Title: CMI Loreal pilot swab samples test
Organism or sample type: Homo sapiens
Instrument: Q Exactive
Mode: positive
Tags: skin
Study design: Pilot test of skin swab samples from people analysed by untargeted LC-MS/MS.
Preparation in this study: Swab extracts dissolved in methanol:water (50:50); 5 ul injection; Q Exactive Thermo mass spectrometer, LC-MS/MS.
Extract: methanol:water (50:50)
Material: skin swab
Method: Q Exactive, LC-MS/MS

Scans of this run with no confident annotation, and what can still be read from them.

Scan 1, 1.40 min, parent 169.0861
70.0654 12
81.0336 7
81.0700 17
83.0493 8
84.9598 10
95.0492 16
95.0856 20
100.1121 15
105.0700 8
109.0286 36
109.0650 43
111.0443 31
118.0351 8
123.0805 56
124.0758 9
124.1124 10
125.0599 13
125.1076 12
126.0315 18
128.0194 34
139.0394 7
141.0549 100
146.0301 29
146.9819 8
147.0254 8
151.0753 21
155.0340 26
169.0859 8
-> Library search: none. No confident formula. Mass differences fit H2O to 151.0753, C2H4 to 141.0549, CH2O2 to 123.0805, C2H4O2 to 109.0650. Low-mass fragments fit 141.0549 C7H9O3+, 139.0394 C7H7O3+, 125.0599 C7H9O2+, 124.0758 C7H10NO+, 123.0805 C8H11O+, 111.0443 C6H7O2+, 109.0650 C7H9O+, 109.0286 C6H5O2+, 105.0700 C8H9+, 95.0856 C7H11+, 95.0492 C6H7O+, 83.0493 C5H7O+, 81.0700 C6H9+, 81.0336 C5H5O+.

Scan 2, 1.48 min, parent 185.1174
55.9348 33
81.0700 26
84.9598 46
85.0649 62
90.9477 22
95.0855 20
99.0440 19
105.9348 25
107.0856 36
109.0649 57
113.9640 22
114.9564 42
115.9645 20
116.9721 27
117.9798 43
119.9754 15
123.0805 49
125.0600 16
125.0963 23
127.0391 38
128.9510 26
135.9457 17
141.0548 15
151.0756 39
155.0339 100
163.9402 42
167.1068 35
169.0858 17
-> Likely formula C10H16O3 ([M+H]+, ion C10H17O3+). Some main peaks are unassigned, so the spectrum may be mixed.

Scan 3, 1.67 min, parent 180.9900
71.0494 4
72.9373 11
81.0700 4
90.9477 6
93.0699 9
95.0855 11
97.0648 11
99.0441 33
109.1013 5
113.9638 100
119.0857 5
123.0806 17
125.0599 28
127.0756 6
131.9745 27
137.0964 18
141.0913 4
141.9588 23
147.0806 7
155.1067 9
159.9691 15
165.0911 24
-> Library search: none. No confident formula.

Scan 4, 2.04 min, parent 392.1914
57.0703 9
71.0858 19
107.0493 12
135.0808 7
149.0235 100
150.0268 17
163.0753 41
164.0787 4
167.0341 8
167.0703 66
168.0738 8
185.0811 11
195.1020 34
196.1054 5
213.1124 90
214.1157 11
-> Tentatively Dihydrosyringin, COc1cc(CCCO)cc(OC)c1OC1OC(CO)C(O)C(O)C1O or a related isomer (C17H26O9, [M+NH4]+). Confidence 0.61.
Ranked candidates for C17H26O9 [M+NH4]+: Dihydrosyringin, COc1cc(CCCO)cc(OC)c1OC1OC(CO)C(O)C(O)C1O 61%; none of these 39%
Peak assignments: 57.0703 C4H9+; 71.0858 C5H11+; 107.0493 C7H7O+; 135.0808 C9H11O+; 149.0235 C8H5O3+; 163.0753 C10H11O2+; 167.0341 C8H7O4+; 167.0703 C9H11O3+; 185.0811 C9H13O4+; 195.1020 C11H15O3+; 213.1124 C11H17O4+

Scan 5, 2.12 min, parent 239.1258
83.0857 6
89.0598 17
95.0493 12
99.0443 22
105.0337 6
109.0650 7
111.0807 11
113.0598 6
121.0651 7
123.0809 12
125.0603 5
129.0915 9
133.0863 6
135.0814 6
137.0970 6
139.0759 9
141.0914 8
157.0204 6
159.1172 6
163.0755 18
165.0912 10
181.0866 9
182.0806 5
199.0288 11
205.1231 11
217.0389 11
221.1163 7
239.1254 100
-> Best ion formula, uncertain: C11H20NaO4+. The call may need more than this one scan. Confidence 0.56.
Peak assignments: 83.0857 C6H11+; 89.0598 C4H9O2+; 95.0493 C6H7O+; 99.0443 C5H7O2+; 105.0337 C7H5O+; 109.0650 C7H9O+; 111.0807 C7H11O+; 113.0598 C6H9O2+; 121.0651 C8H9O+; 123.0809 C8H11O+; 125.0603 C7H9O2+; 129.0915 C7H13O2+; 133.0863 C6H13O3+; 135.0814 C9H11O+; 137.0970 C9H13O+; 139.0759 C8H11O2+; 141.0914 C8H13O2+ (C3H7NaO2 lost); 165.0912 C10H13O2+ (CH7NaO2 lost); 239.1254 C11H20NaO4+ precursor

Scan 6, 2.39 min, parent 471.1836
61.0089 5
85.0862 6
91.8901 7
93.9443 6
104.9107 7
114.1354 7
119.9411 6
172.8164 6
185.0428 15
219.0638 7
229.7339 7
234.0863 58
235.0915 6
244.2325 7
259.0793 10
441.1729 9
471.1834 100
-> Likely formula C20H32O11 ([M+Na]+, ion C20H32NaO11+). A better scan would help confirm this. Confidence 0.91.
Ranked candidates for C20H32O11 [M+Na]+: COc1cc(OC(CO)COC2OC(CO)C(O)C(O)C2O)c(OC)cc1CCCO 24%; COc1cc(CCCO)cc(OC)c1OC(CO)COC1OC(CO)C(O)C(O)C1O (in silico) 12%; none of these 64%
Peak assignments: 185.0428 C6H10NaO5+; 219.0638 C10H12NaO4+; 234.0863 C11H15NaO4+•; 259.0793 C9H16NaO7+; 441.1729 C19H30NaO10+ (CH2O lost); 471.1834 C20H32NaO11+ precursor

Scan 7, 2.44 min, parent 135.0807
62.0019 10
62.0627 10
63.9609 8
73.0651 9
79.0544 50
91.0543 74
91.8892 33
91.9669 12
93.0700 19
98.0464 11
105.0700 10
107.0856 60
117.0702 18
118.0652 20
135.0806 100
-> Likely formula C9H10O ([M+H]+, ion C9H11O+). A better scan would help confirm this. Confidence 0.74.
Ranked candidates for C9H10O [M+H]+: Hydrocinnamaldehyde, O=CCCc1ccccc1 18%; none of these 82%
Peak assignments: 79.0544 C6H7+ (C3H4O lost); 91.0543 C7H7+ (C2H4O lost); 93.0700 C7H9+ (C2H2O lost); 105.0700 C8H9+ (CH2O lost); 107.0856 C8H11+ (CO lost); 117.0702 C9H9+ (H2O lost); 135.0806 C9H11O+ precursor

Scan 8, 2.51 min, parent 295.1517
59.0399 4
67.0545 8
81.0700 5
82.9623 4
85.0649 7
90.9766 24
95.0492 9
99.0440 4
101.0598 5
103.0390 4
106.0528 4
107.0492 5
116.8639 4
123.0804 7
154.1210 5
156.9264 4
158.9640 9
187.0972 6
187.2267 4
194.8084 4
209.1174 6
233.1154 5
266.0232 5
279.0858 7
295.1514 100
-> Best ion formula, uncertain: C14H24NaO5+. This ion alone may not settle the call.

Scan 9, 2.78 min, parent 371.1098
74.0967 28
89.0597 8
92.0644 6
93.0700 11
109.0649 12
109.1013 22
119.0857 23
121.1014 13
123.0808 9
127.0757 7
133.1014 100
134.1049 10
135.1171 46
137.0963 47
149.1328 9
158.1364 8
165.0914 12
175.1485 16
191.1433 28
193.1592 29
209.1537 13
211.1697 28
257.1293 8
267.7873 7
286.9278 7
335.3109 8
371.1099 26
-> Best ion formula, uncertain: C18H20NaO7+. This ion alone may not settle the call. Confidence 0.78.
Peak assignments: 89.0597 C4H9O2+; 93.0700 C7H9+; 109.0649 C7H9O+; 109.1013 C8H13+; 119.0857 C9H11+; 121.1014 C9H13+; 123.0808 C8H11O+; 127.0757 C7H11O2+; 133.1014 C10H13+; 135.1171 C10H15+; 137.0963 C9H13O+; 149.1328 C11H17+; 165.0914 C10H13O2+; 371.1099 C18H20NaO7+ precursor

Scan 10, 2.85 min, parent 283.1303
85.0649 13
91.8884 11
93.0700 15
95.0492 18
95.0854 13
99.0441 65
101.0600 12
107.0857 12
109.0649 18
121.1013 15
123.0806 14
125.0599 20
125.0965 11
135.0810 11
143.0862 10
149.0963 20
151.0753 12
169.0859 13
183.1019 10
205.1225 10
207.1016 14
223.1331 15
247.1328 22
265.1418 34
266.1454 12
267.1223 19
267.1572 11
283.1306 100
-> Likely formula C13H24O4 ([M+K]+, ion C13H24KO4+). This ion alone may not settle the call. Confidence 0.77.
Peak assignments: 85.0649 C5H9O+; 93.0700 C7H9+; 95.0492 C6H7O+; 95.0854 C7H11+; 99.0441 C5H7O2+; 101.0600 C5H9O2+; 107.0857 C8H11+; 109.0649 C7H9O+; 121.1013 C9H13+; 123.0806 C8H11O+; 125.0599 C7H9O2+; 125.0965 C8H13O+; 135.0810 C9H11O+; 143.0862 C11H11+; 149.0963 C10H13O+; 151.0753 C9H11O2+; 169.0859 C9H13O3+; 183.1019 C10H15O3+; 283.1306 C13H24KO4+ precursor

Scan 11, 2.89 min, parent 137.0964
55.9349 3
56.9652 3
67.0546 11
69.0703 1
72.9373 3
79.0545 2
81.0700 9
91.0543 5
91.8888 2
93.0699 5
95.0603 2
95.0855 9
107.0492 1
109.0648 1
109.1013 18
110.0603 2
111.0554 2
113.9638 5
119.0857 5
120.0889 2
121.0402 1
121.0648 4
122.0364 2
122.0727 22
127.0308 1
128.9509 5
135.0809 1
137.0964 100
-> Likely formula C9H12O ([M+H]+, ion C9H13O+). Confidence 0.74.
Peak assignments: 67.0546 C5H7+ (C4H6O lost); 69.0703 C5H9+ (C4H4O lost); 79.0545 C6H7+ (C3H6O lost); 81.0700 C6H9+ (C3H4O lost); 91.0543 C7H7+ (C2H6O lost); 93.0699 C7H9+ (C2H4O lost); 95.0855 C7H11+ (C2H2O lost); 107.0492 C7H7O+ (C2H6 lost); 109.0648 C7H9O+ (C2H4 lost); 109.1013 C8H13+ (CO lost); 119.0857 C9H11+ (H2O lost); 121.0648 C8H9O+ (CH4 lost); 122.0727 C8H10O+•; 137.0964 C9H13O+ precursor

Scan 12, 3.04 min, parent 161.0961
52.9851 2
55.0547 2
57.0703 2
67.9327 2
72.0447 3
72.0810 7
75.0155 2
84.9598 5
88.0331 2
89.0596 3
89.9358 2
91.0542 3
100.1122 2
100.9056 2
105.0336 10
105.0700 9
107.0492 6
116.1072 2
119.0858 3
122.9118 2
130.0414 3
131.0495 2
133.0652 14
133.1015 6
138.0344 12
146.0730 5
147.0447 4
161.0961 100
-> Likely formula C11H12O ([M+H]+, ion C11H13O+). Confidence 0.79.
Peak assignments: 55.0547 C4H7+; 57.0703 C4H9+; 91.0542 C7H7+ (C4H6O lost); 105.0336 C7H5O+ (C4H8 lost); 105.0700 C8H9+ (C3H4O lost); 107.0492 C7H7O+ (C4H6 lost); 119.0858 C9H11+ (C2H2O lost); 131.0495 C9H7O+ (C2H6 lost); 133.0652 C9H9O+ (C2H4 lost); 133.1015 C10H13+ (CO lost); 146.0730 C10H10O+•; 161.0961 C11H13O+ precursor

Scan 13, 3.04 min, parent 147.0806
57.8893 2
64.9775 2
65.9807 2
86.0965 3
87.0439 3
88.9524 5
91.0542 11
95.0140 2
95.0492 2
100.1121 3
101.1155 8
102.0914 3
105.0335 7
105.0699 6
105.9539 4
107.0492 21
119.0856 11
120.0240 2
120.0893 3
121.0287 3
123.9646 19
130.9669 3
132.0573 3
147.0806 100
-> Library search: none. No confident formula. Mass differences fit CO to 119.0856, C2H2O to 105.0699, C3H6 to 105.0335. Low-mass fragments fit 119.0856 C9H11+, 107.0492 C7H7O+, 105.0699 C8H9+, 100.1121 C6H14N+, 95.0492 C6H7O+, 91.0542 C7H7+, 86.0965 C5H12N+. Possible markers: 91.0542 (benzyl or tropylium).

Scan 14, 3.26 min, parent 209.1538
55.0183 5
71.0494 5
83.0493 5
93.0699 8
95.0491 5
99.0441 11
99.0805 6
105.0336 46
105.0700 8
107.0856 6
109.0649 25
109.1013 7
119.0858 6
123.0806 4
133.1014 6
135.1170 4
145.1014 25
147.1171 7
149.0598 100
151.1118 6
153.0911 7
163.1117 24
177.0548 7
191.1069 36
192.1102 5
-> Likely formula C13H20O2 ([M+H]+, ion C13H21O2+). Some main peaks are unassigned, so the spectrum may be mixed.

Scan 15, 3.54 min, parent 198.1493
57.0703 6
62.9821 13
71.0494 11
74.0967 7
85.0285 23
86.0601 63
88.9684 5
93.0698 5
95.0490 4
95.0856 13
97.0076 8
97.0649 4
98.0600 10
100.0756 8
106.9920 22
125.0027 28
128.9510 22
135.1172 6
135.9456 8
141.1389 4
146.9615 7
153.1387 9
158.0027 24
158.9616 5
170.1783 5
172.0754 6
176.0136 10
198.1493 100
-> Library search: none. No confident formula. Low-mass fragments fit 153.1387 C9H17N2+, 141.1389 C8H17N2+, 135.1172 C10H15+, 100.0756 C5H10NO+, 98.0600 C5H8NO+, 97.0649 C6H9O+, 95.0856 C7H11+, 95.0490 C6H7O+, 93.0698 C7H9+, 86.0601 C4H8NO+, 85.0285 C4H5O2+, 74.0967 C4H12N+, 71.0494 C4H7O+, 57.0703 C4H9+.

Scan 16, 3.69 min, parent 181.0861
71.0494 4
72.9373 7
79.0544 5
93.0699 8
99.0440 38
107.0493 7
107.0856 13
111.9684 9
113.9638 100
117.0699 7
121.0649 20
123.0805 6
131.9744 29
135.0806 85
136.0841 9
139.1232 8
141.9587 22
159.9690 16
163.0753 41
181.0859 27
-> The ion is C10H13O3+. Confidence 0.99.
Peak assignments: 71.0494 C4H7O+; 79.0544 C6H7+; 93.0699 C7H9+ (C3H4O3 lost); 99.0440 C5H7O2+ (C5H6O lost); 107.0493 C7H7O+ (C3H6O2 lost); 107.0856 C8H11+ (C2H2O3 lost); 117.0699 C9H9+ (CH2O2 + H2O lost); 121.0649 C8H9O+ (C2H4O2 lost); 123.0805 C8H11O+ (C2H2O2 lost); 135.0806 C9H11O+ (CH2O2 lost); 163.0753 C10H11O2+ (H2O lost); 181.0859 C10H13O3+ precursor

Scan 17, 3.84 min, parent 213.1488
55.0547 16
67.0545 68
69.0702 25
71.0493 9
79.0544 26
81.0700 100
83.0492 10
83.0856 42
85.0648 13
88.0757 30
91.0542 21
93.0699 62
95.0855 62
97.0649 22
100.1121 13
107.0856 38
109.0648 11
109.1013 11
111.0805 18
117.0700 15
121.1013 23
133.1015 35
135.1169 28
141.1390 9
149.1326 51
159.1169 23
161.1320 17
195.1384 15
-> Likely formula C12H20O3 ([M+H]+, ion C12H21O3+). Confidence 0.81.
Peak assignments: 55.0547 C4H7+; 67.0545 C5H7+; 69.0702 C5H9+; 71.0493 C4H7O+; 79.0544 C6H7+; 81.0700 C6H9+; 83.0492 C5H7O+; 83.0856 C6H11+; 85.0648 C5H9O+; 91.0542 C7H7+; 93.0699 C7H9+; 95.0855 C7H11+; 97.0649 C6H9O+; 107.0856 C8H11+; 109.0648 C7H9O+; 109.1013 C8H13+; 111.0805 C7H11O+; 117.0700 C9H9+ (C3H12O3 lost); 121.1013 C9H13+ (C3H8O3 lost); 133.1015 C10H13+ (C2H8O3 lost); 135.1169 C10H15+ (C2H6O3 lost); 149.1326 C11H17+ (CH2O2 + H2O lost); 159.1169 C12H15+ (3 H2O lost); 195.1384 C12H19O2+ (H2O lost)

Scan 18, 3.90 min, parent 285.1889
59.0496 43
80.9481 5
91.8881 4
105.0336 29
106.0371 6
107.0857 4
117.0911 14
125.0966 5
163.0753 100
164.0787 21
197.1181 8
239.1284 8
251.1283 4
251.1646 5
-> Best ion formula, uncertain: C15H26NO4+. The selected precursor is its M+1 isotope peak.

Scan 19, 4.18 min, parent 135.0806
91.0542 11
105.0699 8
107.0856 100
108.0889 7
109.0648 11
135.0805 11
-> Likely formula C9H10O ([M+H]+, ion C9H11O+). Confidence 0.88.
Ranked candidates for C9H10O [M+H]+: 3,4-Dimethylbenzaldehyde, Cc1ccc(C=O)cc1C 15%; 2,4-Dimethylbenzaldehyde, Cc1ccc(C=O)c(C)c1 7%; 3,5-Dimethylbenzaldehyde, Cc1cc(C)cc(C=O)c1 4%; none of these 74%
Peak assignments: 91.0542 C7H7+ (C2H4O lost); 105.0699 C8H9+ (CH2O lost); 107.0856 C8H11+ (CO lost); 109.0648 C7H9O+ (C2H2 lost); 135.0805 C9H11O+ precursor
